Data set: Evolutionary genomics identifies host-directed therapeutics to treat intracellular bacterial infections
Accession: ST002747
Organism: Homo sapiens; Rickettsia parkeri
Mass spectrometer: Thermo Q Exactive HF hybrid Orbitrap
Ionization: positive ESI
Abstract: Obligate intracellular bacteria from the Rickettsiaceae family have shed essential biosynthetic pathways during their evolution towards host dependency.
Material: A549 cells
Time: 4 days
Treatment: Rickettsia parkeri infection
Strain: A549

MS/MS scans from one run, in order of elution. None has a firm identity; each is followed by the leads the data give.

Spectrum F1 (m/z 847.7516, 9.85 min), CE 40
81.0708 999 C6H9+
67.0552 954 C5H7+
95.0862 737 C7H11+
575.4957 669 C36H65NO4+•
69.0707 621 C5H9+
576.4995 610
549.4798 589 C34H63NO4+•
93.0708 481 C7H9+
548.4758 415
574.4896 413
-> Tentative composition C52H99N2O6+. This ion alone may not settle the call.

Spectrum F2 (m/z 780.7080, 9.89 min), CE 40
535.4725 999
57.0708 896 C4H9+
509.4578 832
95.0862 728 C7H11+
81.0707 714 C6H9+
71.0864 622 C5H11+
118.1231 613
521.4578 607
67.0551 593 C5H7+
507.4409 524
-> Ion formula C48H94NO6+; adduct and structure open. Class: Glycerolipids.

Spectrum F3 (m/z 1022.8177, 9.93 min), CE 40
677.5519 999
91.0550 990 C7H7+
79.0551 773 C6H7+
81.0707 726 C6H9+
93.0706 559 C7H9+
649.5206 541
95.0863 509 C7H11+
105.0705 500 C8H9+
131.0858 420 C10H11+
117.0705 383 C9H9+
-> Ion formula C67H108NO6+; adduct and structure open.

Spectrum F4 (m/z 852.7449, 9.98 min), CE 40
507.4781 999
71.0864 742 C5H11+
85.1020 510 C6H13+
69.0708 338 C5H9+
301.7847 222
67.0551 221 C5H7+
81.0707 206 C6H9+
83.0863 182 C6H11+
97.1020 175 C7H13+
91.0551 170 C7H7+
-> Ion formula C55H98NO5+; adduct and structure open.

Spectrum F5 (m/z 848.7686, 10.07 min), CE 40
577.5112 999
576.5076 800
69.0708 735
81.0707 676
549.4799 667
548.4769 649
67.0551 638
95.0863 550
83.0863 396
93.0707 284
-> Small ions: 95.0863 C7H11+, 93.0707 C7H9+, 83.0863 C6H11+, 81.0707 C6H9+, 69.0708 C5H9+, 67.0551 C5H7+.

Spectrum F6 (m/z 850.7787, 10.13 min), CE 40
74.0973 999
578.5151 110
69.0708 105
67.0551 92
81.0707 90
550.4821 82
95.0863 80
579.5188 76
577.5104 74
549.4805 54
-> Small ions: 95.0863 C7H11+, 81.0707 C6H9+, 74.0973 C4H12N+, 69.0708 C5H9+, 67.0551 C5H7+.

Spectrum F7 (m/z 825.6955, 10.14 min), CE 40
825.6964 999 C51H94NaO6+ precursor
69.0708 202 C5H9+
81.0708 200 C6H9+
95.0863 188 C7H11+
67.0551 173 C5H7+
83.0865 132 C6H11+
71.0864 110 C5H11+
571.4699 87
93.0705 85 C7H9+
121.1014 80 C9H13+
-> Ion C51H94NaO6+, likely [M+Na]+ of C51H94O6; structure open. Class: Glycerolipids.

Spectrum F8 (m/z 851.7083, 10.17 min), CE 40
851.7115 999 C53H96NaO6+ precursor
74.0973 502
81.0707 232 C6H9+
69.0708 226 C5H9+
67.0551 219 C5H7+
95.0863 207 C7H11+
597.4867 134
83.0863 132 C6H11+
97.1019 93 C7H13+
121.1014 93 C9H13+
-> Tentative composition C53H96NaO6+.

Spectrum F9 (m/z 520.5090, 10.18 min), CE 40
264.2689 999
520.5102 760 C34H66NO2+ precursor
502.4992 506
280.2645 335 C18H34NO+
67.0551 279 C5H7+
69.0709 246 C5H9+
55.0551 234 C4H7+
82.0661 213 C5H8N+
95.0862 202 C7H11+
57.0709 199 C4H9+
-> Ion formula C34H66NO2+; adduct and structure open.

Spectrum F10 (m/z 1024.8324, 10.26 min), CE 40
91.0550 999 C7H7+
679.5667 822
79.0551 667 C6H7+
81.0708 624 C6H9+
93.0707 548 C7H9+
131.0859 485 C10H11+
95.0863 450 C7H11+
105.0705 447 C8H9+
117.0705 416 C9H9+
119.0860 330 C9H11+
-> Tentative composition C67H110NO6+.

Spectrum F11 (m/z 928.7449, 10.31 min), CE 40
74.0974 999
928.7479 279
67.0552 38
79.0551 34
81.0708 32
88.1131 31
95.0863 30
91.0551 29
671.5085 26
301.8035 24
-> Tentative composition C59H100NaO6+. The selected precursor is its M+1 isotope peak.

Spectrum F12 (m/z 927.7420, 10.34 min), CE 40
927.7441 999 C59H100NaO6+ precursor
67.0552 225 C5H7+
81.0708 200 C6H9+
95.0863 180 C7H11+
79.0552 141 C6H7+
69.0708 125 C5H9+
93.0706 107 C7H9+
91.0550 106 C7H7+
83.0865 92 C6H11+
599.5009 86
-> Tentative composition C59H100NaO6+.

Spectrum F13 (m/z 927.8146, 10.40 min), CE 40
67.0552 999 C5H7+
81.0707 885 C6H9+
95.0863 763 C7H11+
69.0709 648 C5H9+
79.0551 515 C6H7+
93.0706 512 C7H9+
91.0550 399 C7H7+
83.0865 378 C6H11+
121.1017 366 C9H13+
627.5284 318
-> Tentative composition C58H107N2O6+. This ion alone may not settle the call.

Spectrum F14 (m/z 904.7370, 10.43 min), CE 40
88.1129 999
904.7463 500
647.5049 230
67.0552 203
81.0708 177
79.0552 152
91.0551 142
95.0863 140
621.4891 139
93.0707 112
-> Small ions: 95.0863 C7H11+, 93.0707 C7H9+, 91.0551 C7H7+, 88.1129 C5H14N+, 81.0708 C6H9+, 79.0552 C6H7+, 67.0552 C5H7+. The spectrum may be mixed.

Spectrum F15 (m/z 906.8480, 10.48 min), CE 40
102.1284 999
561.5252 320
69.0708 238 C5H9+
83.0863 171 C6H11+
85.1020 168 C6H13+
97.1018 125 C7H13+
71.0864 97 C5H11+
81.0707 96 C6H9+
67.0551 93 C5H7+
95.0863 78 C7H11+
-> Tentative composition C57H112NO6+. This spectrum alone may not be enough to confirm it. The spectrum may be mixed.

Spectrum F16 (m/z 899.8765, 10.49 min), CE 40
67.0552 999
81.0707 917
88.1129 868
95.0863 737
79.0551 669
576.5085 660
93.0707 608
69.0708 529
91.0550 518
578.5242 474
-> Small ions: 95.0863 C7H11+, 93.0707 C7H9+, 91.0550 C7H7+, 88.1129 C5H14N+, 81.0707 C6H9+, 79.0551 C6H7+, 69.0708 C5H9+, 67.0552 C5H7+. Commonly read as 91.0550 (benzyl or tropylium), though other structures fit. The spectrum may be mixed.

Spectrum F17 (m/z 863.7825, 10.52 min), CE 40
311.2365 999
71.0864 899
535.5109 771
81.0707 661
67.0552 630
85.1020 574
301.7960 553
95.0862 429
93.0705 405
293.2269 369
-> Small ions: 95.0862 C7H11+, 93.0705 C7H9+, 85.1020 C6H13+, 81.0707 C6H9+, 71.0864 C5H11+, 67.0552 C5H7+.

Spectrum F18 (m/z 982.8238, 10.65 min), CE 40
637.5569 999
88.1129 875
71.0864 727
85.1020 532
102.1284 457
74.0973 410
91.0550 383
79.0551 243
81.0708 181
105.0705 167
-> Small ions: 105.0705 C8H9+, 102.1284 C6H16N+, 91.0550 C7H7+, 88.1129 C5H14N+, 85.1020 C6H13+, 81.0708 C6H9+, 79.0551 C6H7+, 74.0973 C4H12N+, 71.0864 C5H11+. Commonly read as 91.0550 (benzyl or tropylium), though other structures fit.

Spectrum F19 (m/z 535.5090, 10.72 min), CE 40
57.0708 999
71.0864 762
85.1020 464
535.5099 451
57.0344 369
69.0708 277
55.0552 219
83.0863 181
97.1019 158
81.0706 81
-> Small ions: 97.1019 C7H13+, 85.1020 C6H13+, 83.0863 C6H11+, 81.0706 C6H9+, 71.0864 C5H11+, 69.0708 C5H9+.

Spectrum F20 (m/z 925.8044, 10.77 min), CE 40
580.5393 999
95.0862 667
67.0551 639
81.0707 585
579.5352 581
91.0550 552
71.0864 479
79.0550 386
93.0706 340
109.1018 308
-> Ion formula C59H106NO6+; adduct and structure open. Class: Glycerolipids. The selected precursor is its M+1 isotope peak.

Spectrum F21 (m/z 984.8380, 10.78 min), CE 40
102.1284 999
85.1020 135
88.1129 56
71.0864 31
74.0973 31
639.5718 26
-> Small ions: 102.1284 C6H16N+, 88.1129 C5H14N+, 85.1020 C6H13+. The spectrum may be mixed.

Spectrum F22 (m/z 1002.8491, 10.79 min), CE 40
657.5834 999
81.0707 955 C6H9+
91.0550 843 C7H7+
95.0863 797 C7H11+
79.0551 748 C6H7+
93.0707 716 C7H9+
105.0706 439 C8H9+
121.1017 432 C9H13+
655.5671 418
107.0863 362 C8H11+
-> Ion formula C65H112NO6+; adduct and structure open.

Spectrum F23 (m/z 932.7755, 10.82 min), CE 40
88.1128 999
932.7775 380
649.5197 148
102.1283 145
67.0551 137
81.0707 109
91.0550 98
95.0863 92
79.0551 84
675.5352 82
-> Tentative composition C59H104NaO6+. The selected precursor is its M+1 isotope peak.

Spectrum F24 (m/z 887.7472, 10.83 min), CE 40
887.7479 999 C57H100NaO5+ precursor
71.0865 94 C5H11+
301.7883 70
81.0709 49 C6H9+
67.0552 49 C5H7+
95.0865 48 C7H11+
85.1022 46 C6H13+
69.0709 39 C5H9+
264.2699 37
79.0553 35 C6H7+
-> Tentative composition C57H100NaO5+.

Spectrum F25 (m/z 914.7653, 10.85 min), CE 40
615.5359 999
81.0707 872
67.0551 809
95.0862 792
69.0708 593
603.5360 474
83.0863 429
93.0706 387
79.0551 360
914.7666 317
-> Tentative composition C59H102NaO5+. The spectrum may be mixed.

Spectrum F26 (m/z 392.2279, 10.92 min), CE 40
113.0602 999 C6H9O2+
69.0344 107 C4H5O+
301.7869 32
149.0238 31
-> [M+NH4]+ of C18H30O8; a weak lead is C=C(C)C(=O)OCCOCCOCCOCCOCCOC(=O)C(=C)C or something close to it.
Possible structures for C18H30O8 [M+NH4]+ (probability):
- C=C(C)C(=O)OCCOCCOCCOCCOCCOC(=O)C(=C)C, p=0.37
- none of these, p=0.63

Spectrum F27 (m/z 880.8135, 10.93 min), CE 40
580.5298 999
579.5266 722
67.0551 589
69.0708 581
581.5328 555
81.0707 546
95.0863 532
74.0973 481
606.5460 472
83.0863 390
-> Small ions: 95.0863 C7H11+, 83.0863 C6H11+, 81.0707 C6H9+, 74.0973 C4H12N+, 69.0708 C5H9+, 67.0551 C5H7+.

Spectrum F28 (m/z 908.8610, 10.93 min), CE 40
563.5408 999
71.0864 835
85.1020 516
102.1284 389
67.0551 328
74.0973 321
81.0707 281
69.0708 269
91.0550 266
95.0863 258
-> Small ions: 102.1284 C6H16N+, 95.0863 C7H11+, 91.0550 C7H7+, 85.1020 C6H13+, 81.0707 C6H9+, 74.0973 C4H12N+, 71.0864 C5H11+, 69.0708 C5H9+, 67.0551 C5H7+. Commonly read as 91.0550 (benzyl or tropylium), though other structures fit. The spectrum may be mixed.

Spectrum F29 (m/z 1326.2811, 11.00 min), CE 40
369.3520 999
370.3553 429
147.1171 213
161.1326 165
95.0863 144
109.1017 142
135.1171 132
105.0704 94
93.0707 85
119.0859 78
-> Small ions: 119.0859 C9H11+, 109.1017 C8H13+, 105.0704 C8H9+, 95.0863 C7H11+, 93.0707 C7H9+.

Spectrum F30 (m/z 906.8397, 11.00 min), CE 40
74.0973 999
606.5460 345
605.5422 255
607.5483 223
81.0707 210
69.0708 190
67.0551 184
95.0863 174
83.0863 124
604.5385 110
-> Small ions: 95.0863 C7H11+, 83.0863 C6H11+, 81.0707 C6H9+, 74.0973 C4H12N+, 69.0708 C5H9+, 67.0551 C5H7+.
